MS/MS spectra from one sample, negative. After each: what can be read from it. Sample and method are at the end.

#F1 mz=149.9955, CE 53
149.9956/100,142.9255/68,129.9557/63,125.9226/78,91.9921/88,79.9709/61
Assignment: Reads as inorganic or metal-containing ion. Confidence 0.65. Elutes at 11.0 min.

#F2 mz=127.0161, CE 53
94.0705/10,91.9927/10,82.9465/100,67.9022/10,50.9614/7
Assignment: Reads as inorganic or metal-containing ion. Confidence 0.65. The spectrum may be mixed. Elutes at 15.6 min.

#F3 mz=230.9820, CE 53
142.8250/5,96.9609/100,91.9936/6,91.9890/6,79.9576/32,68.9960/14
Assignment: Reads as inorganic or metal-containing ion. Confidence 0.65. Elutes at 15.1 min.

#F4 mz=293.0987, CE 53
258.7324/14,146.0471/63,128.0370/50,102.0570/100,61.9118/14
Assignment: Best ion formula, uncertain: C10H17N2O8-. This ion alone may not settle the call. Elutes at 11.5 min.

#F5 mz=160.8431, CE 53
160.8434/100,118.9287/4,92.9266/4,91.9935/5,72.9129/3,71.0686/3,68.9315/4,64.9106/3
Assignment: Reads as inorganic or metal-containing ion. Confidence 0.65. Elutes at 20.2 min.

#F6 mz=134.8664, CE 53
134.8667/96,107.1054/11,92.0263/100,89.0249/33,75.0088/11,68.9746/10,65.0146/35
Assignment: No formula scored well. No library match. The spectrum may be mixed. Elutes at 15.3 min.

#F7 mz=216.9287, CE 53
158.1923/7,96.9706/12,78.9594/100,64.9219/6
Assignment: Reads as inorganic or metal-containing ion. Confidence 0.65. Elutes at 12.9 min.

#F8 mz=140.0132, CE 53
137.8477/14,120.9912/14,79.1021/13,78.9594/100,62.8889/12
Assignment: Reads as inorganic or metal-containing ion. Confidence 0.65. Elutes at 14.3 min.

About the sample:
Organism or sample type: Mus musculus
Instrument: Thermo Q Exactive Orbitrap
Preparation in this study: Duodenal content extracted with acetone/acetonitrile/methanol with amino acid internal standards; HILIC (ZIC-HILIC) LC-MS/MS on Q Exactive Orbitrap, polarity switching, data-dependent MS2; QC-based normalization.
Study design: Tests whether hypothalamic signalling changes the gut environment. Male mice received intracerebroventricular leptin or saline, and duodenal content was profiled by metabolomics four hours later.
Time: 4 h after injection
Dose: 3 µg per mouse
Treatment: intracerebroventricular leptin
Material: duodenum intestinal content
Title: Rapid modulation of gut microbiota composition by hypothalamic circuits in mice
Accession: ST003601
